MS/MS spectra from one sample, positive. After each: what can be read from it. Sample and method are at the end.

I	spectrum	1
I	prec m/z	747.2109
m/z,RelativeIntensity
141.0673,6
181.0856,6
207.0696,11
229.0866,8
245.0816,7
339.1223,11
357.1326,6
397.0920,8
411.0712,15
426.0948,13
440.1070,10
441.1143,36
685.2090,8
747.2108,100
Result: C33H40NaO18+; most likely C33H40O18 as [M+Na]+. No structure assigned. It comes off at 4.1 min.
Possible structures for C33H40O18 [M+Na]+ (probability): COc1ccc(-c2oc3c(OC)c(OC)c(OC)c(OC)c3c(=O)c2OC2OC(COC(=O)CC(C)(O)CC(=O)O)C(O)C(O)C2O)cc1OC, p=0.42; Natsudaidain 3-(4-O-3-hydroxy-3-methylglutaroylglucoside), COc1ccc(-c2oc3c(OC)c(OC)c(OC)c(OC)c3c(=O)c2OC2OC(CO)C(OC(=O)CC(C)(O)CC(=O)O)C(O)C2O)cc1OC, p=0.34; none of these, p=0.24
Peaks: 181.0856 C10H13O3+; 229.0866 C14H13O3+; 245.0816 C14H13O4+; 339.1223 C20H19O5+; 357.1326 C20H21O6+; 397.0920 C21H17O8+; 411.0712 C21H15O9+; 426.0948 C22H18O9+•; 440.1070 C21H21NaO9+•; 685.2090 C32H38NaO15+ (CH2O3 lost); 747.2108 C33H40NaO18+ (precursor)

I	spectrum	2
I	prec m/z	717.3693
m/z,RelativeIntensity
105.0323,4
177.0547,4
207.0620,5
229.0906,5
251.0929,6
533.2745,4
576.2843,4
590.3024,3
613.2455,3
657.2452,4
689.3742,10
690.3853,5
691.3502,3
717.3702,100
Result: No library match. No formula scored well. Precursor loses CO to 689.3742. It comes off at 4.4 min.

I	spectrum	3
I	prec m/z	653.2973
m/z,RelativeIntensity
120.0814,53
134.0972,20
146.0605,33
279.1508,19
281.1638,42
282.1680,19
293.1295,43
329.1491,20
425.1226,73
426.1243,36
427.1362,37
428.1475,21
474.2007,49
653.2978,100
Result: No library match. No formula scored well. By mass alone: 120.0814 C8H10N+. Commonly read as 120.0814 (phenylalanine immonium), though other structures fit. It comes off at 5.1 min.

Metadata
Species: Citrus sinensis
Acquired on: maXis 4G
Preparation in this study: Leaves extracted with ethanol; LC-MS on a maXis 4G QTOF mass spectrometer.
Run details: method: maXis 4G LC-MS; material: leaf; extract: ethanol
Dataset: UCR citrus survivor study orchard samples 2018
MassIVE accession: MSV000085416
